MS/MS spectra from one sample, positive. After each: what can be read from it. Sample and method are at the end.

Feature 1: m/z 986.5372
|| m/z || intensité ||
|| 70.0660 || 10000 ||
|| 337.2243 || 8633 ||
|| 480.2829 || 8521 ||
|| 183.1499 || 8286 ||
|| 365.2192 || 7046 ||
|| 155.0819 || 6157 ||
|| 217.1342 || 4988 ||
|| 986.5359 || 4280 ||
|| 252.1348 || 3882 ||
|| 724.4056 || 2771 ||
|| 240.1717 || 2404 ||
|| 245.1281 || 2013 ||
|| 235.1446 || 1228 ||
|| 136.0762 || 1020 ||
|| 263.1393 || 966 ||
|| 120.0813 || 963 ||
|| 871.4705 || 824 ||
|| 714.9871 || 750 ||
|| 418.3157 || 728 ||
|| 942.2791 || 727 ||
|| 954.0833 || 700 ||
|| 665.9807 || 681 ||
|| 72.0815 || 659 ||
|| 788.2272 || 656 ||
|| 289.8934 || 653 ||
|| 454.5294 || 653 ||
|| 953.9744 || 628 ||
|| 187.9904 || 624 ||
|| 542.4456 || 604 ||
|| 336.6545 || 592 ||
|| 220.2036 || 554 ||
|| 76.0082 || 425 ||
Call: [M+H]+ of C51H71N9O11; a weak lead is CCC(C)C(NC(=O)C1CCCN1C(=O)CNC(=O)C1CCCN1C(=O)C(Cc1ccccc1)NC(=O)C1CCCN1C(=O)C(Cc1ccc(O)cc1)NC(=O)C(N)C(C)C)C(=O)N1CCCC1C(=O)O or something close to it. (p = 0.51). Retention 10.7 min.
Chance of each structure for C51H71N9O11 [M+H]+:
  CCC(C)C(NC(=O)C1CCCN1C(=O)CNC(=O)C1CCCN1C(=O)C(Cc1ccccc1)NC(=O)C1CCCN1C(=O)C(Cc1ccc(O)cc1)NC(=O)C(N)C(C)C)C(=O)N1CCCC1C(=O)O (0.35)
  something else (0.65)
Peak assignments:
  70.0660 C4H8N+
  72.0815 C4H10N+
  120.0813 C8H10N+
  136.0762 C8H10NO+
  155.0819 C7H11N2O2+
  183.1499 C10H19N2O+
  217.1342 C13H17N2O+
  220.2036 C10H26N3O2+
  235.1446 C13H19N2O2+
  240.1717 C12H22N3O2+
  245.1281 C12H15N5O+•
  252.1348 C12H18N3O3+
  263.1393 C14H19N2O3+
  418.3157 C18H40N7O4+
  724.4056 C37H54N7O8+
  986.5359 precursor

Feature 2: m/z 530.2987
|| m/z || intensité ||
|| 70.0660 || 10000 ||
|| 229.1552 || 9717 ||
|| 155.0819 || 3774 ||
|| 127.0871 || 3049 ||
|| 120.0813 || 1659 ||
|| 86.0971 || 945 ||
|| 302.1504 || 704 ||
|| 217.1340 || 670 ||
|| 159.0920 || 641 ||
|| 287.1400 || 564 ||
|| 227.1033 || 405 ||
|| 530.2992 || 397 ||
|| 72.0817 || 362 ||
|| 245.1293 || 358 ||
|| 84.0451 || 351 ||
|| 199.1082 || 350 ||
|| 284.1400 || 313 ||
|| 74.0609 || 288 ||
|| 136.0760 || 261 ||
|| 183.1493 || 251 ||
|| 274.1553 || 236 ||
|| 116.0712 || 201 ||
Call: [M+H]+ of C27H39N5O6; a weak lead is CCC(C)C(NC(=O)C1CCCN1C(=O)CNC(=O)C1CCCN1C(=O)C(N)Cc1ccccc1)C(=O)O or something close to it. (p = 0.53). Retention 10.7 min.
Chance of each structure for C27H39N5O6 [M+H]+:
  CCC(C)C(NC(=O)C1CCCN1C(=O)CNC(=O)C1CCCN1C(=O)C(N)Cc1ccccc1)C(=O)O (0.23)
  CC(C)CC(NC(=O)C1CCCN1C(=O)CNC(=O)C1CCCN1C(=O)C(N)Cc1ccccc1)C(=O)O (in silico) (0.04)
  something else (0.73)
Peak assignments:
  70.0660 C4H8N+
  86.0971 C5H12N+
  120.0813 C8H10N+
  127.0871 C6H11N2O+
  155.0819 C7H11N2O2+
  159.0920 C10H11N2+
  217.1340 C13H17N2O+
  227.1033 C10H15N2O4+
  229.1552 C11H21N2O3+
  287.1400 C16H19N2O3+
  302.1504 C16H20N3O3+
  530.2992 precursor

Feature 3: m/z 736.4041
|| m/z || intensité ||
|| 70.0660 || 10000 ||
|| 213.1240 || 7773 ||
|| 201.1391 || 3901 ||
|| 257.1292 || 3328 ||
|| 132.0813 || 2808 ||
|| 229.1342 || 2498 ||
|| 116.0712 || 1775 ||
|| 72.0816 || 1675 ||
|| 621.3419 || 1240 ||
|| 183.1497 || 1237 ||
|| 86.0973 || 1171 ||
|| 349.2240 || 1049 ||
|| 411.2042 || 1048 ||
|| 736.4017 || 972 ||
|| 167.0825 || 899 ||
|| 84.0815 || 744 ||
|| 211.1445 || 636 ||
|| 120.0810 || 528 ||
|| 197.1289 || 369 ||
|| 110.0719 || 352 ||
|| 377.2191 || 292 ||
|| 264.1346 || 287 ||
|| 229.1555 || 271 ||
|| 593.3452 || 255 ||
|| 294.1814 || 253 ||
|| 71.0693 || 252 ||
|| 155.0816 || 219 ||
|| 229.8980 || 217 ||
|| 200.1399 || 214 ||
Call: Best ion formula, uncertain: C38H54N7O8+. (p = 0.56). Retention 10.7 min.
Peak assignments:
  70.0660 C4H8N+
  72.0816 C4H10N+
  84.0815 C5H10N+
  86.0973 C5H12N+
  116.0712 C5H10NO2+
  120.0810 C8H10N+
  132.0813 C9H10N+
  167.0825 C8H11N2O2+
  183.1497 C10H19N2O+
  201.1391 C13H17N2+
  211.1445 C11H19N2O2+
  213.1240 C10H17N2O3+
  229.1342 C14H17N2O+
  257.1292 C15H17N2O2+
  411.2042 C22H27N4O4+
  621.3419 C33H45N6O6+
  736.4017 precursor

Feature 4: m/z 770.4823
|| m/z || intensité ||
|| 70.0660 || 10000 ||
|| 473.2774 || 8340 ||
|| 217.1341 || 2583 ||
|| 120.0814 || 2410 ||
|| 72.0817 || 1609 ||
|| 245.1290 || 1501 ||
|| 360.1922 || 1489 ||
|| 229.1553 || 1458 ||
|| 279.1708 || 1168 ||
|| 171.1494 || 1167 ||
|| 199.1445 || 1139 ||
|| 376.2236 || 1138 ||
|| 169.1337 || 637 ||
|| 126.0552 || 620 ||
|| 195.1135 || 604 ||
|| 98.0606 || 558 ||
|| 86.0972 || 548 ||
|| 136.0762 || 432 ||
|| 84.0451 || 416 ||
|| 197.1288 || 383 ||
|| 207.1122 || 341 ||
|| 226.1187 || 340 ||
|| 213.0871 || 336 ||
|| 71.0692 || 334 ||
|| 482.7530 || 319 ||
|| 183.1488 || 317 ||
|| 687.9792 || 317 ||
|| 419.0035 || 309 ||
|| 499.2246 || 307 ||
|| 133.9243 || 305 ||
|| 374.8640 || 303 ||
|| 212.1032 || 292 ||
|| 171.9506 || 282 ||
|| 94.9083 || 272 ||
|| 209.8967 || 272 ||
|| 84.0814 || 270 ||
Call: Ion C40H64N7O8+, likely [M+H]+ of C40H63N7O8; structure open. Class: Polypeptides. (p = 0.84). Retention 10.8 min.
Chance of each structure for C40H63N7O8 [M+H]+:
  CC(C)CC(NC(=O)C(Cc1ccccc1)NC(=O)C1CCCN1C(=O)C1CCCN1C(=O)C(NC(=O)C(NC(=O)C(N)C(C)C)C(C)C)C(C)C)C(=O)O (in silico) (0.13)
  CCC(C)C(NC(=O)C(Cc1ccccc1)NC(=O)C1CCCN1C(=O)C1CCCN1C(=O)C(NC(=O)C(NC(=O)C(N)C(C)C)C(C)C)C(C)C)C(=O)O (in silico) (0.03)
  something else (0.84)
Peak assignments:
  70.0660 C4H8N+
  72.0817 C4H10N+
  84.0451 C4H6NO+
  86.0972 C5H12N+
  98.0606 C5H8NO+
  120.0814 C8H10N+
  126.0552 C6H8NO2+
  136.0762 C8H10NO+
  169.1337 C9H17N2O+
  171.1494 C9H19N2O+
  195.1135 C10H15N2O2+
  199.1445 C10H19N2O2+
  217.1341 C13H17N2O+
  229.1553 C11H21N2O3+
  245.1290 C14H17N2O2+
  279.1708 C15H23N2O3+
  360.1922 C19H26N3O4+
  376.2236 C20H30N3O4+
  473.2774 C25H37N4O5+

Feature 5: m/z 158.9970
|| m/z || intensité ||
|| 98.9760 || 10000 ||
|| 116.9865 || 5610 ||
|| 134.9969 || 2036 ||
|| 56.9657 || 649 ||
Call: Likely inorganic or metal-containing ion. (p = 0.80). Retention 10.8 min.

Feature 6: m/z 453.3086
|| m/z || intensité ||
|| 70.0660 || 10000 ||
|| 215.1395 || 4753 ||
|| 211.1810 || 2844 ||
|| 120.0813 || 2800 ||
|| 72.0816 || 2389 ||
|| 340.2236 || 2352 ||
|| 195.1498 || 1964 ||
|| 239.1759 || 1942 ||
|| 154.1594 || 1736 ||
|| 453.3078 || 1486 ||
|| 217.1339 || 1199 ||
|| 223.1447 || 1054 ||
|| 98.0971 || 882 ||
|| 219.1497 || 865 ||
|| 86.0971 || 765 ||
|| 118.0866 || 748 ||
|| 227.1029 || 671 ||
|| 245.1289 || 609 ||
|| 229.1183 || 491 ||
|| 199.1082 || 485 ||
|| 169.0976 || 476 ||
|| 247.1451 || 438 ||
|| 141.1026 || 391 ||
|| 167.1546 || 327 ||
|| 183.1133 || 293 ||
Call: Ion C23H41N4O5+, likely [M+H]+ of C23H40N4O5; structure open. This scan alone may not settle the call. (p = 0.88). Retention 10.8 min.
Peak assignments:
  70.0660 C4H8N+
  72.0816 C4H10N+
  86.0971 C5H12N+
  98.0971 C6H12N+
  118.0866 C5H12NO2+
  120.0813 C8H10N+
  154.1594 C10H20N+
  169.0976 C8H13N2O2+
  195.1498 C11H19N2O+
  199.1082 C9H15N2O3+
  211.1810 C12H23N2O+
  215.1395 C10H19N2O3+
  217.1339 C13H17N2O+
  219.1497 C13H19N2O+
  223.1447 C12H19N2O2+
  227.1029 C10H15N2O4+
  229.1183 C10H17N2O4+
  239.1759 C13H23N2O2+
  245.1289 C14H17N2O2+
  247.1451 C14H19N2O2+
  340.2236 C17H30N3O4+
  453.3078 precursor

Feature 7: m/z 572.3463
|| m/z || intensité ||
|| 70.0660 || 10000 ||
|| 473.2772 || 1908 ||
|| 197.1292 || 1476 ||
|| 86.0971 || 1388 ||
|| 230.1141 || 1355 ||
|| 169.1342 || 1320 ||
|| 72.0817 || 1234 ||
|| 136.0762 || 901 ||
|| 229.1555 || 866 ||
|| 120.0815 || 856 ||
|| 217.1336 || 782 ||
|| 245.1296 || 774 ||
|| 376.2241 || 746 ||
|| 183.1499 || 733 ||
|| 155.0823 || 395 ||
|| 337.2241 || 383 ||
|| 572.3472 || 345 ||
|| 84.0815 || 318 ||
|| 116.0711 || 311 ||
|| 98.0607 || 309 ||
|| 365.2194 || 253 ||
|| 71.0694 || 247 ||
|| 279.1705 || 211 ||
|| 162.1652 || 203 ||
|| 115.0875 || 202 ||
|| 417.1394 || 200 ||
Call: Best ion formula, uncertain: C30H46N5O6+. The call may need more than this one scan. (p = 0.68). Retention 10.8 min.
Peak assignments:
  70.0660 C4H8N+
  72.0817 C4H10N+
  86.0971 C5H12N+
  120.0815 C8H10N+
  136.0762 C8H10NO+
  169.1342 C9H17N2O+
  183.1499 C10H19N2O+
  197.1292 C10H17N2O2+
  217.1336 C13H17N2O+
  229.1555 C11H21N2O3+
  230.1141 C9H16N3O4+
  245.1296 C14H17N2O2+
  376.2241 C20H30N3O4+
  473.2772 C25H37N4O5+ (loss of C5H9NO)
  572.3472 precursor

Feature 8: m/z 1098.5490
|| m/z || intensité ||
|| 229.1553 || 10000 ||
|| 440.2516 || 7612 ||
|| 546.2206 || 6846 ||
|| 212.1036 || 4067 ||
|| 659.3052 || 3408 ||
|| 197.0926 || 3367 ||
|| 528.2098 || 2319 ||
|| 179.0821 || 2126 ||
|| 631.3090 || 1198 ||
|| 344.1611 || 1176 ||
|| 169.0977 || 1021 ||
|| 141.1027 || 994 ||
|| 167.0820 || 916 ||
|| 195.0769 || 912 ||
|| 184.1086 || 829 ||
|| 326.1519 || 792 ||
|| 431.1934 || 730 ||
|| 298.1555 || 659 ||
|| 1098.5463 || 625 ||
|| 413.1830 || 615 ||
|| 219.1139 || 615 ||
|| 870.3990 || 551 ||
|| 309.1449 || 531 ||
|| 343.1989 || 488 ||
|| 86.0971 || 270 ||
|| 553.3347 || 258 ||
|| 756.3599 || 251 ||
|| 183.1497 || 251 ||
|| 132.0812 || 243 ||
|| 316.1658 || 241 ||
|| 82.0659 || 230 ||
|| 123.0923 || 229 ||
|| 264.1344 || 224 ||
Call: Small ions: 169.0977 C8H13N2O2+, 167.0820 C8H11N2O2+, 141.1027 C7H13N2O+. Retention 10.8 min.

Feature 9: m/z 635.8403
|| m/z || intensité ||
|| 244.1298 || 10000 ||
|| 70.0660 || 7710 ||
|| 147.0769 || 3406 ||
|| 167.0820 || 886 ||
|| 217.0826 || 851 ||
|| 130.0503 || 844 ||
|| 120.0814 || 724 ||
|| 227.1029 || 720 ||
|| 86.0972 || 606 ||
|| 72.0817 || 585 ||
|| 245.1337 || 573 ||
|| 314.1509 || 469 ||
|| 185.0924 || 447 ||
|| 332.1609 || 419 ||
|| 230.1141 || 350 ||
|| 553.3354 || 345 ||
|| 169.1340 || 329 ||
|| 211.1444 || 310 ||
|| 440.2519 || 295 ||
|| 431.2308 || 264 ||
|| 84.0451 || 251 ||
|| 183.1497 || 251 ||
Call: Small ions: 167.0820 C8H11N2O2+, 147.0769 C5H11N2O3+, 130.0503 C5H8NO3+, 120.0814 C8H10N+, 86.0972 C5H12N+. Retention 10.8 min.

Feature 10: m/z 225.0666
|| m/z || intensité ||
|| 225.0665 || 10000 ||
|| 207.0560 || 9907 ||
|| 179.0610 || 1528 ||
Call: [M+H]+ of C13H8N2O2; probably phenazine-1-carboxylic acid, O=C(O)c1cccc2nc3ccccc3nc12 or a near isomer. (p = 0.88). Retention 10.8 min.
Chance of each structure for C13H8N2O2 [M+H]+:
  phenazine-1-carboxylic acid, O=C(O)c1cccc2nc3ccccc3nc12 (0.48)
  something else (0.52)
Peak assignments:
  179.0610 C12H7N2+ (loss of CH2O2)
  207.0560 C13H7N2O+ (loss of H2O)
  225.0665 precursor

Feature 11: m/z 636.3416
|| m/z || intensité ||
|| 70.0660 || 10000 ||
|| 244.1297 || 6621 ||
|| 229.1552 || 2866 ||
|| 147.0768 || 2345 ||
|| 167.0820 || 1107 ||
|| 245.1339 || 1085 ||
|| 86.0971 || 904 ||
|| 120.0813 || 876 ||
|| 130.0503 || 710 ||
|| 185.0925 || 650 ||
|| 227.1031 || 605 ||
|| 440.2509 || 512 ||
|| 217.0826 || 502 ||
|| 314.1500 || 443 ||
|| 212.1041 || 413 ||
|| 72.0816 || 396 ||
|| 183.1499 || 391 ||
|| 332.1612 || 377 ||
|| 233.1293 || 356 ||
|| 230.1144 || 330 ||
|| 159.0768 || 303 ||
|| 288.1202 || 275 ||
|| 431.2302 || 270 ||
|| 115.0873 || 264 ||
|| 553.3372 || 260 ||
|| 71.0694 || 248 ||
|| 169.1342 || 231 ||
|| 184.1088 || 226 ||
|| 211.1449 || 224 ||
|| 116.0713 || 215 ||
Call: Ion C34H46N5O7+, likely [M+H]+ of C34H45N5O7; structure open. This scan alone may not settle the call. (p = 0.72). Retention 10.8 min.
Peak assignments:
  70.0660 C4H8N+
  86.0971 C5H12N+
  120.0813 C8H10N+
  130.0503 C5H8NO3+
  147.0768 C5H11N2O3+
  167.0820 C8H11N2O2+
  185.0925 C8H13N2O3+
  212.1041 C9H14N3O3+
  217.0826 C8H13N2O5+
  227.1031 C10H15N2O4+
  229.1552 C11H21N2O3+
  244.1297 C10H18N3O4+
  440.2509 C20H34N5O6+

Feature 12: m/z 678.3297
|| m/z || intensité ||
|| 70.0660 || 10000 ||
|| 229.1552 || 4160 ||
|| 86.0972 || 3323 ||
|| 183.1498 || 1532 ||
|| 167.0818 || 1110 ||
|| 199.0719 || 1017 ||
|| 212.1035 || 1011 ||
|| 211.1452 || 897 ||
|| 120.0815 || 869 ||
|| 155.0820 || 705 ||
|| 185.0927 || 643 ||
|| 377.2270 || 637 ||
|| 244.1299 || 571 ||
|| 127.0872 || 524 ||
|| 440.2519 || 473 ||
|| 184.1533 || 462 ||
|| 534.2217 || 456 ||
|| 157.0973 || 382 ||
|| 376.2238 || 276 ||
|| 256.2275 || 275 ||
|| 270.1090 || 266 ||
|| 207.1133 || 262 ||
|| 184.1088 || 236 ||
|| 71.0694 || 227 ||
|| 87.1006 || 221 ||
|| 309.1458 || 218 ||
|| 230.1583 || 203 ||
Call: Small ions: 167.0818 C8H11N2O2+, 155.0820 C7H11N2O2+, 127.0872 C6H11N2O+, 120.0815 C8H10N+, 86.0972 C5H12N+. Possible markers: 86.0972 (leucine or isoleucine immonium). Retention 10.9 min.

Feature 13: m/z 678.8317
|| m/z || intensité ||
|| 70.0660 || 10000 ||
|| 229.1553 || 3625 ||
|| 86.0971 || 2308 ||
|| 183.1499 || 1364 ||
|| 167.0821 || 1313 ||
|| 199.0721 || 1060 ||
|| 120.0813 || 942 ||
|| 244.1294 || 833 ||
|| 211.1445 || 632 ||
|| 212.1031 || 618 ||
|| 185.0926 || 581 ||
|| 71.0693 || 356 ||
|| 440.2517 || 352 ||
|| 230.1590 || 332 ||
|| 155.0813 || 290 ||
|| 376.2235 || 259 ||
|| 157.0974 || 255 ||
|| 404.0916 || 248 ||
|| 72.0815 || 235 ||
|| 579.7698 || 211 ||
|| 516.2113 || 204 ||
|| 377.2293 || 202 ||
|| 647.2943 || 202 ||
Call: Small ions: 167.0821 C8H11N2O2+, 120.0813 C8H10N+, 86.0971 C5H12N+. Possible markers: 86.0971 (leucine or isoleucine immonium). Retention 10.9 min.

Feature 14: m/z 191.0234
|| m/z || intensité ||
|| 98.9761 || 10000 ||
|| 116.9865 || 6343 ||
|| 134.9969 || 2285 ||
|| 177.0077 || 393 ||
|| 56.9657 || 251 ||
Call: Probably not a sample metabolite as such: calcium adduct ion, CaC5H11O5+. (p = 0.88). Retention 10.9 min.

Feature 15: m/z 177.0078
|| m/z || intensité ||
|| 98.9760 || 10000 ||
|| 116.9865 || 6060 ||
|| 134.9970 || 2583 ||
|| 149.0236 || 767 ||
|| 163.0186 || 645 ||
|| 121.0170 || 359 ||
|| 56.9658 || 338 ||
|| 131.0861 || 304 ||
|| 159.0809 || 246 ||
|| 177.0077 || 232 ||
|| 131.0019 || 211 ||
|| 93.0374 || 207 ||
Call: Probably not a sample metabolite as such: calcium adduct ion, CaC4H9O5+. (p = 0.91). Retention 10.9 min.

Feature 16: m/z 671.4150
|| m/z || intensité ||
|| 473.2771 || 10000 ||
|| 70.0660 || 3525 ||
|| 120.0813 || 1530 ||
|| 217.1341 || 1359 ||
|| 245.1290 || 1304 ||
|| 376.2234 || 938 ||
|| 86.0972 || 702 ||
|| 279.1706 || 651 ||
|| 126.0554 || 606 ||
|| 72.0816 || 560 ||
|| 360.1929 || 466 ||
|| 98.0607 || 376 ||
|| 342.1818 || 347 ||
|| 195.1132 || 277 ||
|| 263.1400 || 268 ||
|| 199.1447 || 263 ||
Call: [M+H]+ of C35H54N6O7; a weak lead is CC(C)CC(NC(=O)C(Cc1ccccc1)NC(=O)C1CCCN1C(=O)C1CCCN1C(=O)C(NC(=O)C(N)C(C)C)C(C)C)C(=O)O or something close to it. (p = 0.61). Retention 10.9 min.
Chance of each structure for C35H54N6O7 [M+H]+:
  CC(C)CC(NC(=O)C(Cc1ccccc1)NC(=O)C1CCCN1C(=O)C1CCCN1C(=O)C(NC(=O)C(N)C(C)C)C(C)C)C(=O)O (0.61)
  CCC(C)C(NC(=O)C(Cc1ccccc1)NC(=O)C1CCCN1C(=O)C1CCCN1C(=O)C(NC(=O)C(N)C(C)C)C(C)C)C(=O)O (in silico) (0.04)
  something else (0.35)
Peak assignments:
  70.0660 C4H8N+
  72.0816 C4H10N+
  86.0972 C5H12N+
  120.0813 C8H10N+
  126.0554 C6H8NO2+
  217.1341 C13H17N2O+
  245.1290 C14H17N2O2+
  279.1706 C15H23N2O3+
  360.1929 C19H26N3O4+
  376.2234 C20H30N3O4+
  473.2771 C25H37N4O5+

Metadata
Source: Pseudomonas monteilii
Acquired on: Q Exactive
Preparation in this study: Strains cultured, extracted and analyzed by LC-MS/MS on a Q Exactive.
Strain: AAU-SR45B
Title: Tiny Earth JGI strains Batch 1
